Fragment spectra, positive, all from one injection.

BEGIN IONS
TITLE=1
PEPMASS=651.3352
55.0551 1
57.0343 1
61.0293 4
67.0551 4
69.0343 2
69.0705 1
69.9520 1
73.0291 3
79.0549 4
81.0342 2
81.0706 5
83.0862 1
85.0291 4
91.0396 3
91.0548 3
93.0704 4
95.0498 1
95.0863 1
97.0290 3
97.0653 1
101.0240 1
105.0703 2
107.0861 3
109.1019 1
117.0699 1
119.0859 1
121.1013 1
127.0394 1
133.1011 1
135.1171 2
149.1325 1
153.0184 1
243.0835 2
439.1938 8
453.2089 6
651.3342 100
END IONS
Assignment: C32H52NaO12+; most likely C32H52O12 as [M+Na]+. No structure assigned. Collision energy 27.5.
Fragment ions: 55.0551 = C4H7+; 57.0343 = C3H5O+; 61.0293 = C2H5O2+; 67.0551 = C5H7+; 69.0343 = C4H5O+; 69.0705 = C5H9+; 73.0291 = C3H5O2+; 79.0549 = C6H7+; 81.0342 = C5H5O+; 81.0706 = C6H9+; 83.0862 = C6H11+; 85.0291 = C4H5O2+; 91.0396 = C3H7O3+; 91.0548 = C7H7+; 93.0704 = C7H9+; 95.0498 = C6H7O+; 95.0863 = C7H11+; 97.0290 = C5H5O2+; 97.0653 = C6H9O+; 101.0240 = C4H5O3+; 105.0703 = C8H9+; 107.0861 = C8H11+; 109.1019 = C8H13+; 117.0699 = C9H9+; 119.0859 = C9H11+; 121.1013 = C9H13+; 127.0394 = C6H7O3+; 133.1011 = C10H13+; 135.1171 = C10H15+; 149.1325 = C11H17+; 153.0184 = C7H5O4+; 243.0835 = C9H16NaO6+; 439.1938 = C20H32NaO9+; 453.2089 = C21H34NaO9+; 651.3342 = precursor

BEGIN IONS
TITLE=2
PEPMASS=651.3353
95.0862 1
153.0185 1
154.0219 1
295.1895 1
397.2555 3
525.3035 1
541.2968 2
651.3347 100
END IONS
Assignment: Ion formula probably C32H52NaO12+. Collision energy 27.5.
Fragment ions: 95.0862 = C7H11+; 153.0185 = C7H5O4+; 295.1895 = C17H27O4+; 397.2555 = C20H38NaO6+; 525.3035 = C26H46NaO9+; 541.2968 = C26H46NaO10+; 651.3347 = precursor

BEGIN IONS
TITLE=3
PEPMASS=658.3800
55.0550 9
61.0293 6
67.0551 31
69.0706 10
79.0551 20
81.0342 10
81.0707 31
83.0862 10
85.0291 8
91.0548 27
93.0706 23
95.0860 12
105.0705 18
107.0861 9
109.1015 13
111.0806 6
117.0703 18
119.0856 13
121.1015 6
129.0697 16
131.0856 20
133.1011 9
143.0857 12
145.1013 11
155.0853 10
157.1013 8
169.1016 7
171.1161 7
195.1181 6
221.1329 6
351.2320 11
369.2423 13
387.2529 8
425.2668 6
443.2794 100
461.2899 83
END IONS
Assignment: Ion formula probably C33H56NO12+. Collision energy 27.5.
Fragment ions: 55.0550 = C4H7+; 61.0293 = C2H5O2+; 67.0551 = C5H7+; 69.0706 = C5H9+; 79.0551 = C6H7+; 81.0342 = C5H5O+; 81.0707 = C6H9+; 83.0862 = C6H11+; 85.0291 = C4H5O2+; 91.0548 = C7H7+; 93.0706 = C7H9+; 95.0860 = C7H11+; 105.0705 = C8H9+; 107.0861 = C8H11+; 109.1015 = C8H13+; 111.0806 = C7H11O+; 117.0703 = C9H9+; 119.0856 = C9H11+; 121.1015 = C9H13+; 129.0697 = C10H9+; 131.0856 = C10H11+; 133.1011 = C10H13+; 143.0857 = C11H11+; 145.1013 = C11H13+; 155.0853 = C12H11+; 157.1013 = C12H13+; 169.1016 = C13H13+; 171.1161 = C13H15+; 221.1329 = C17H17+; 351.2320 = C24H31O2+; 387.2529 = C24H35O4+; 461.2899 = C27H41O6+

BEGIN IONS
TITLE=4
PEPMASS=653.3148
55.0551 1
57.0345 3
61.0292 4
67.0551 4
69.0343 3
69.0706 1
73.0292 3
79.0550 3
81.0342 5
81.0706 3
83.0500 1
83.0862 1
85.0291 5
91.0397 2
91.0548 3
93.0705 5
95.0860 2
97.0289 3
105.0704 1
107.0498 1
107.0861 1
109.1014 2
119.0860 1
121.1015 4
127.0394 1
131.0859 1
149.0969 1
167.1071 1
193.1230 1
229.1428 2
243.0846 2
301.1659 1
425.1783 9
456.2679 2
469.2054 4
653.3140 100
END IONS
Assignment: Ion formula probably C31H50NaO13+. Collision energy 27.5.
Fragment ions: 55.0551 = C4H7+; 57.0345 = C3H5O+; 61.0292 = C2H5O2+; 67.0551 = C5H7+; 69.0343 = C4H5O+; 69.0706 = C5H9+; 73.0292 = C3H5O2+; 79.0550 = C6H7+; 81.0342 = C5H5O+; 81.0706 = C6H9+; 83.0500 = C5H7O+; 83.0862 = C6H11+; 85.0291 = C4H5O2+; 91.0397 = C3H7O3+; 91.0548 = C7H7+; 93.0705 = C7H9+; 95.0860 = C7H11+; 97.0289 = C5H5O2+; 105.0704 = C8H9+; 107.0498 = C7H7O+; 107.0861 = C8H11+; 109.1014 = C8H13+; 119.0860 = C9H11+; 121.1015 = C9H13+; 127.0394 = C6H7O3+; 131.0859 = C10H11+; 149.0969 = C10H13O+; 167.1071 = C10H15O2+; 193.1230 = C12H17O2+; 229.1428 = C12H21O4+; 243.0846 = C9H16NaO6+; 425.1783 = C19H30NaO9+; 653.3140 = precursor

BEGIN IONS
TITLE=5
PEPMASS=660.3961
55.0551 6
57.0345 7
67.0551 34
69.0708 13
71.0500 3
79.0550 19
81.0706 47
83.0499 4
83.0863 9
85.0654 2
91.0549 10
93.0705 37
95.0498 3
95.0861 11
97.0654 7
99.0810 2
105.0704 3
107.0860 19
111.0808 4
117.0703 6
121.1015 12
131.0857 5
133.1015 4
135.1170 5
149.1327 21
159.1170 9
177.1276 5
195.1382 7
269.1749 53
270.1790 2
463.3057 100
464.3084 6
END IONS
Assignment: C33H58NO12+; most likely C33H54O12 as [M+NH4]+. No structure assigned. Collision energy 27.5.
Fragment ions: 55.0551 = C4H7+; 57.0345 = C3H5O+; 67.0551 = C5H7+; 69.0708 = C5H9+; 79.0550 = C6H7+; 81.0706 = C6H9+; 83.0499 = C5H7O+; 83.0863 = C6H11+; 91.0549 = C7H7+; 93.0705 = C7H9+; 95.0861 = C7H11+; 97.0654 = C6H9O+; 107.0860 = C8H11+; 117.0703 = C9H9+; 121.1015 = C9H13+; 131.0857 = C10H11+; 133.1015 = C10H13+; 135.1170 = C10H15+; 149.1327 = C11H17+; 159.1170 = C12H15+; 177.1276 = C12H17O+; 195.1382 = C12H19O2+; 269.1749 = C15H25O4+; 463.3057 = C27H43O6+

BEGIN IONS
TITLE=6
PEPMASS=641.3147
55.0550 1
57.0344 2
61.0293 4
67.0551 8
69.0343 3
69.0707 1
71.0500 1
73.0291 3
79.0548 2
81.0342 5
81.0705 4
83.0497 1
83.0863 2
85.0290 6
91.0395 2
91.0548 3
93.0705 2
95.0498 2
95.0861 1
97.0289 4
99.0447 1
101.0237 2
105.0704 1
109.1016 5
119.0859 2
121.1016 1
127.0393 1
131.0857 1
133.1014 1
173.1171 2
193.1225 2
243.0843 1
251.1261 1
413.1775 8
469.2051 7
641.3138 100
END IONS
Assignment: Ion formula probably C30H50NaO13+. Collision energy 27.5.
Fragment ions: 55.0550 = C4H7+; 57.0344 = C3H5O+; 61.0293 = C2H5O2+; 67.0551 = C5H7+; 69.0343 = C4H5O+; 69.0707 = C5H9+; 71.0500 = C4H7O+; 73.0291 = C3H5O2+; 79.0548 = C6H7+; 81.0342 = C5H5O+; 81.0705 = C6H9+; 83.0497 = C5H7O+; 83.0863 = C6H11+; 85.0290 = C4H5O2+; 91.0395 = C3H7O3+; 91.0548 = C7H7+; 93.0705 = C7H9+; 95.0498 = C6H7O+; 95.0861 = C7H11+; 97.0289 = C5H5O2+; 99.0447 = C5H7O2+; 101.0237 = C4H5O3+; 105.0704 = C8H9+; 109.1016 = C8H13+; 119.0859 = C9H11+; 121.1016 = C9H13+; 127.0393 = C6H7O3+; 131.0857 = C10H11+; 133.1014 = C10H13+; 173.1171 = C9H17O3+; 193.1225 = C12H17O2+; 243.0843 = C9H16NaO6+; 251.1261 = C12H20NaO4+; 413.1775 = C18H30NaO9+; 469.2051 = C21H34NaO10+; 641.3138 = precursor

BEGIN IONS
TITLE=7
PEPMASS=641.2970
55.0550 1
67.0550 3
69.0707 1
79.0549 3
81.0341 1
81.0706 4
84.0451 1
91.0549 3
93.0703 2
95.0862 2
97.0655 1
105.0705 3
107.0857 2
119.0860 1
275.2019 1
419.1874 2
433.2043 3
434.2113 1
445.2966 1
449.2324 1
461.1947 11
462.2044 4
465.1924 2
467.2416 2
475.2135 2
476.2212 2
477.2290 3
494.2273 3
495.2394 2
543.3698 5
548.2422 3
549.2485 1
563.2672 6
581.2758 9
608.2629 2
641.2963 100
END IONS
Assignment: C36H41N4O7+; most likely C36H40N4O7 as [M+H]+. No structure assigned. Collision energy 27.5.
Ranked candidates for C36H40N4O7 [M+H]+: CC(=O)OC(C)C1=C(C)c2cc3[nH]c(cc4[nH]c(cc5nc(cc1n2)C(C)=C5CCC(=O)O)c(CCC(=O)O)c4C)c(C)c3C(C)O (9%); CCC1c2cc3[nH]c4c(c3C)C(=O)C(O)(C(=O)OC)c4c3nc(cc4[nH]c(cc(n2)C1C)c(C(C)=O)c4C)C(C)C3CCC(=O)OC (5%); CC(=O)OC(C)c1c(C)c2cc3nc(cc4nc(cc5[nH]c(cc1[nH]2)c(C)c5C(C)O)C(C)=C4CCC(=O)O)C(CCC(=O)O)=C3C (in silico) (5%); CC(O)=C1C2=NC(=Cc3[nH]c(c(CCC(=O)O)c3C)C=C3N=C(C=C4N=C1C(C(C)O)=C4C)C(C)=C3CCC(=O)O)C(C(C)O)=C2C (4%); other (77%)
Fragment ions: 55.0550 = C4H7+; 67.0550 = C5H7+; 69.0707 = C5H9+; 79.0549 = C6H7+; 81.0341 = C5H5O+; 81.0706 = C6H9+; 84.0451 = C4H6NO+; 91.0549 = C7H7+; 93.0703 = C7H9+; 95.0862 = C7H11+; 97.0655 = C6H9O+; 105.0705 = C8H9+; 107.0857 = C8H11+; 119.0860 = C9H11+; 419.1874 = C27H23N4O+; 433.2043 = C30H27NO2+•; 434.2113 = C30H28NO2+; 445.2966 = C28H37N4O+; 475.2135 = C30H27N4O2+; 476.2212 = C32H30NO3+; 494.2273 = C27H32N3O6+; 495.2394 = C30H31N4O3+; 548.2422 = C35H34NO5+; 581.2758 = C34H37N4O5+; 608.2629 = C35H36N4O6+•; 641.2963 = precursor

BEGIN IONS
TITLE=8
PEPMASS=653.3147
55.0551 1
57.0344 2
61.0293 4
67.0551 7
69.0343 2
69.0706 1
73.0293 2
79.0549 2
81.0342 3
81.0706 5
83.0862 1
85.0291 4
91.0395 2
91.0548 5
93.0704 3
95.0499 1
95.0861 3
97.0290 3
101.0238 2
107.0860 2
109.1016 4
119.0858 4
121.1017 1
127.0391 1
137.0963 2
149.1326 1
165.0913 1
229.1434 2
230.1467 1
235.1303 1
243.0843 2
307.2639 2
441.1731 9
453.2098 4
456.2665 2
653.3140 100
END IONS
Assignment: By mass alone: 165.0913 C10H13O2+, 149.1326 C11H17+, 137.0963 C9H13O+, 127.0391 C6H7O3+, 121.1017 C9H13+, 119.0858 C9H11+, 109.1016 C8H13+, 107.0860 C8H11+, 101.0238 C4H5O3+, 97.0290 C5H5O2+, 95.0861 C7H11+, 93.0704 C7H9+, 91.0548 C7H7+, 91.0395 C3H7O3+. Possible markers: 91.0548 (benzyl or tropylium). Collision energy 27.5.

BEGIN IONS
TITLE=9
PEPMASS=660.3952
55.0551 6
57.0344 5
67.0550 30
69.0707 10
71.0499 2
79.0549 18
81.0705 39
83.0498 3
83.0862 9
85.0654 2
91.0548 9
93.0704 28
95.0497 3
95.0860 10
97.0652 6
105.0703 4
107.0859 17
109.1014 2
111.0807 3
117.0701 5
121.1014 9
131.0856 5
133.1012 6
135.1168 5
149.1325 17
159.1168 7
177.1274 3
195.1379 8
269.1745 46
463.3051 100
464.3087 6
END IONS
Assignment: C33H58NO12+; most likely C33H54O12 as [M+NH4]+. No structure assigned. Collision energy 27.5.
Fragment ions: 55.0551 = C4H7+; 57.0344 = C3H5O+; 67.0550 = C5H7+; 69.0707 = C5H9+; 79.0549 = C6H7+; 81.0705 = C6H9+; 83.0862 = C6H11+; 91.0548 = C7H7+; 93.0704 = C7H9+; 95.0860 = C7H11+; 97.0652 = C6H9O+; 105.0703 = C8H9+; 107.0859 = C8H11+; 117.0701 = C9H9+; 121.1014 = C9H13+; 131.0856 = C10H11+; 133.1012 = C10H13+; 135.1168 = C10H15+; 149.1325 = C11H17+; 159.1168 = C12H15+; 195.1379 = C12H19O2+; 269.1745 = C15H25O4+; 463.3051 = C27H43O6+

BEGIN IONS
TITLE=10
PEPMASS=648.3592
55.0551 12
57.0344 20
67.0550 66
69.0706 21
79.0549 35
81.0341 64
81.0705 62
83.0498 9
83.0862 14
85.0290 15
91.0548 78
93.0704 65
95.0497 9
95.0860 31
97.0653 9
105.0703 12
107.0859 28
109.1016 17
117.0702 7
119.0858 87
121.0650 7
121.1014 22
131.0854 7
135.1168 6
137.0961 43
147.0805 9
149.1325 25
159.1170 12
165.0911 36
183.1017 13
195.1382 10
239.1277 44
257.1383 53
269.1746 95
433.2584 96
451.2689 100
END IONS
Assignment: A weak lead: MGDG 22:4;O3, C31H50O13, [M+NH4]+. Collision energy 27.5.
Fragment ions: 55.0551 = C4H7+; 57.0344 = C3H5O+; 67.0550 = C5H7+; 69.0706 = C5H9+; 79.0549 = C6H7+; 81.0341 = C5H5O+; 81.0705 = C6H9+; 83.0498 = C5H7O+; 83.0862 = C6H11+; 85.0290 = C4H5O2+; 91.0548 = C7H7+; 93.0704 = C7H9+; 95.0497 = C6H7O+; 95.0860 = C7H11+; 97.0653 = C6H9O+; 105.0703 = C8H9+; 107.0859 = C8H11+; 109.1016 = C8H13+; 117.0702 = C9H9+; 119.0858 = C9H11+; 121.0650 = C8H9O+; 121.1014 = C9H13+; 131.0854 = C10H11+; 135.1168 = C10H15+; 137.0961 = C9H13O+; 147.0805 = C10H11O+; 149.1325 = C11H17+; 159.1170 = C12H15+; 165.0911 = C10H13O2+; 183.1017 = C10H15O3+; 195.1382 = C12H19O2+; 239.1277 = C13H19O4+; 257.1383 = C13H21O5+; 269.1746 = C15H25O4+; 451.2689 = C25H39O7+

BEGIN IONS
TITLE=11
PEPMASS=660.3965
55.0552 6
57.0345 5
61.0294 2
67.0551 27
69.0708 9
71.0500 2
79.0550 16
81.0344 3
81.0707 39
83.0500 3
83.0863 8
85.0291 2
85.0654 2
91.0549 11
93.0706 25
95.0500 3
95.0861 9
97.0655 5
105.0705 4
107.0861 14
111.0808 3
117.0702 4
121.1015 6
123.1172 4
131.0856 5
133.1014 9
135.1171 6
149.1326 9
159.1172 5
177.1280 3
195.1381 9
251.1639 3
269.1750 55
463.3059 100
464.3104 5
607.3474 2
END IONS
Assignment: C33H58NO12+; most likely C33H54O12 as [M+NH4]+. No structure assigned. Collision energy 27.5.
Fragment ions: 55.0552 = C4H7+; 57.0345 = C3H5O+; 67.0551 = C5H7+; 69.0708 = C5H9+; 79.0550 = C6H7+; 81.0707 = C6H9+; 83.0863 = C6H11+; 91.0549 = C7H7+; 93.0706 = C7H9+; 95.0861 = C7H11+; 97.0655 = C6H9O+; 107.0861 = C8H11+; 121.1015 = C9H13+; 131.0856 = C10H11+; 133.1014 = C10H13+; 135.1171 = C10H15+; 149.1326 = C11H17+; 159.1172 = C12H15+; 195.1381 = C12H19O2+; 269.1750 = C15H25O4+; 463.3059 = C27H43O6+

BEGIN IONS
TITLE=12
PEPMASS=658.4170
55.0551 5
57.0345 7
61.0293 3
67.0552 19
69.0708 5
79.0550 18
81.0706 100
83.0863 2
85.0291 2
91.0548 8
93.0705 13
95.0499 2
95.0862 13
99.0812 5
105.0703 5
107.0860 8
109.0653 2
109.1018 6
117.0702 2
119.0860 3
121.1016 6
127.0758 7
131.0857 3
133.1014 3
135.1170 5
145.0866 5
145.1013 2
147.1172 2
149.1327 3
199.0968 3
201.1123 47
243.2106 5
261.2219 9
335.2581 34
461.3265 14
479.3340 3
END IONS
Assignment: C34H60NO11+; most likely C34H56O11 as [M+NH4]+. No structure assigned. Collision energy 27.5.
Fragment ions: 55.0551 = C4H7+; 57.0345 = C3H5O+; 67.0552 = C5H7+; 69.0708 = C5H9+; 79.0550 = C6H7+; 81.0706 = C6H9+; 91.0548 = C7H7+; 93.0705 = C7H9+; 95.0862 = C7H11+; 99.0812 = C6H11O+; 105.0703 = C8H9+; 107.0860 = C8H11+; 109.1018 = C8H13+; 121.1016 = C9H13+; 127.0758 = C7H11O2+; 135.1170 = C10H15+; 145.0866 = C7H13O3+; 201.1123 = C10H17O4+; 243.2106 = C18H27+; 261.2219 = C18H29O+; 335.2581 = C21H35O3+; 461.3265 = C28H45O5+

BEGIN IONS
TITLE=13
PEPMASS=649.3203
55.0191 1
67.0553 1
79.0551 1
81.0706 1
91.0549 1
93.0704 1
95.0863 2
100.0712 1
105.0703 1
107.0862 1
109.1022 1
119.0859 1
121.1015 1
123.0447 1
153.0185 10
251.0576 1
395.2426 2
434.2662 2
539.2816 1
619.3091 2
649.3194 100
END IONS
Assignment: Precursor loses CH2O to 619.3091. By mass alone: 121.1015 C9H13+, 119.0859 C9H11+, 105.0703 C8H9+, 93.0704 C7H9+. Collision energy 27.5.

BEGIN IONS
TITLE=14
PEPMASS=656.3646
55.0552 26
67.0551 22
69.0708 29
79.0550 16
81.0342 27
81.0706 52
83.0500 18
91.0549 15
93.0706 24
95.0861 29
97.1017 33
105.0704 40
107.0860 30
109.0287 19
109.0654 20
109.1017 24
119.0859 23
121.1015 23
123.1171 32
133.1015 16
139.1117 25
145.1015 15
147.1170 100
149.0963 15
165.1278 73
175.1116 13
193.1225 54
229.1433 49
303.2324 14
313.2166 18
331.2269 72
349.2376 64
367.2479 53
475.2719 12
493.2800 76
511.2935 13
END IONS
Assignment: Ion formula probably C33H54NO12+. Collision energy 27.5.
Fragment ions: 55.0552 = C4H7+; 67.0551 = C5H7+; 69.0708 = C5H9+; 79.0550 = C6H7+; 81.0342 = C5H5O+; 81.0706 = C6H9+; 83.0500 = C5H7O+; 91.0549 = C7H7+; 93.0706 = C7H9+; 95.0861 = C7H11+; 97.1017 = C7H13+; 105.0704 = C8H9+; 107.0860 = C8H11+; 109.0287 = C6H5O2+; 109.0654 = C7H9O+; 109.1017 = C8H13+; 119.0859 = C9H11+; 121.1015 = C9H13+; 123.1171 = C9H15+; 133.1015 = C10H13+; 139.1117 = C9H15O+; 145.1015 = C11H13+; 147.1170 = C11H15+; 149.0963 = C10H13O+; 165.1278 = C11H17O+; 175.1116 = C12H15O+; 193.1225 = C12H17O2+; 229.1433 = C12H21O4+; 303.2324 = C20H31O2+; 313.2166 = C21H29O2+; 331.2269 = C21H31O3+; 349.2376 = C21H33O4+; 367.2479 = C21H35O5+; 475.2719 = C30H37NO4+•; 493.2800 = C27H41O8+; 511.2935 = C30H41NO6+•

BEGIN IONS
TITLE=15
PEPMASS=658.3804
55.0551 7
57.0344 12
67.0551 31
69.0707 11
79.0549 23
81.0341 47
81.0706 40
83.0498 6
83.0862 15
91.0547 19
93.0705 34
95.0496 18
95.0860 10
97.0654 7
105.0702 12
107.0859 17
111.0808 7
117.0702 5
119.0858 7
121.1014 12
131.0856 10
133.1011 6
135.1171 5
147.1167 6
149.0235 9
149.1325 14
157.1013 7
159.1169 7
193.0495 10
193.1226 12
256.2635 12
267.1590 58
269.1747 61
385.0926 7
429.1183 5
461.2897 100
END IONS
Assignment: A weak lead: MGDG 24:5;O2, C33H52O12, [M+NH4]+. Collision energy 27.5.
Fragment ions: 55.0551 = C4H7+; 57.0344 = C3H5O+; 67.0551 = C5H7+; 69.0707 = C5H9+; 79.0549 = C6H7+; 81.0341 = C5H5O+; 81.0706 = C6H9+; 83.0498 = C5H7O+; 83.0862 = C6H11+; 91.0547 = C7H7+; 93.0705 = C7H9+; 95.0496 = C6H7O+; 95.0860 = C7H11+; 97.0654 = C6H9O+; 105.0702 = C8H9+; 107.0859 = C8H11+; 111.0808 = C7H11O+; 117.0702 = C9H9+; 119.0858 = C9H11+; 121.1014 = C9H13+; 131.0856 = C10H11+; 133.1011 = C10H13+; 135.1171 = C10H15+; 147.1167 = C11H15+; 149.0235 = C8H5O3+; 149.1325 = C11H17+; 157.1013 = C12H13+; 159.1169 = C12H15+; 193.0495 = C10H9O4+; 193.1226 = C12H17O2+; 256.2635 = C16H34NO+; 267.1590 = C15H23O4+; 269.1747 = C15H25O4+; 461.2897 = C27H41O6+

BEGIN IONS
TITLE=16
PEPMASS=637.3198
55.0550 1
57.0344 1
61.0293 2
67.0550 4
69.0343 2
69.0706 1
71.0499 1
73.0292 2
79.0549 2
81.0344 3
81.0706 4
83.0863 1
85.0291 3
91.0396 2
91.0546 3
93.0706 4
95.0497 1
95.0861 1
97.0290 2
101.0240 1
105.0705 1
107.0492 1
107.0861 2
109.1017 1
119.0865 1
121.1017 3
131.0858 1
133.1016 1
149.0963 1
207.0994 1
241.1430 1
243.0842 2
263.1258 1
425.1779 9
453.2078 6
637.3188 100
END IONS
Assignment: C31H50NaO12+; most likely C31H50O12 as [M+Na]+. No structure assigned. Collision energy 27.5.
Fragment ions: 55.0550 = C4H7+; 57.0344 = C3H5O+; 61.0293 = C2H5O2+; 67.0550 = C5H7+; 69.0343 = C4H5O+; 69.0706 = C5H9+; 71.0499 = C4H7O+; 73.0292 = C3H5O2+; 79.0549 = C6H7+; 81.0344 = C5H5O+; 81.0706 = C6H9+; 83.0863 = C6H11+; 85.0291 = C4H5O2+; 91.0396 = C3H7O3+; 91.0546 = C7H7+; 93.0706 = C7H9+; 95.0497 = C6H7O+; 95.0861 = C7H11+; 97.0290 = C5H5O2+; 101.0240 = C4H5O3+; 105.0705 = C8H9+; 107.0492 = C7H7O+; 107.0861 = C8H11+; 109.1017 = C8H13+; 119.0865 = C9H11+; 121.1017 = C9H13+; 131.0858 = C10H11+; 133.1016 = C10H13+; 149.0963 = C10H13O+; 207.0994 = C10H16NaO3+; 241.1430 = C13H21O4+; 243.0842 = C9H16NaO6+; 263.1258 = C13H20NaO4+; 425.1779 = C19H30NaO9+; 637.3188 = precursor

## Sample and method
Source given for the study: Bergenia purpurascens
Instrument: Q Exactive
Study: Reference metabolome of Bergenia purpurascens, several tissues, redundant spectra removed
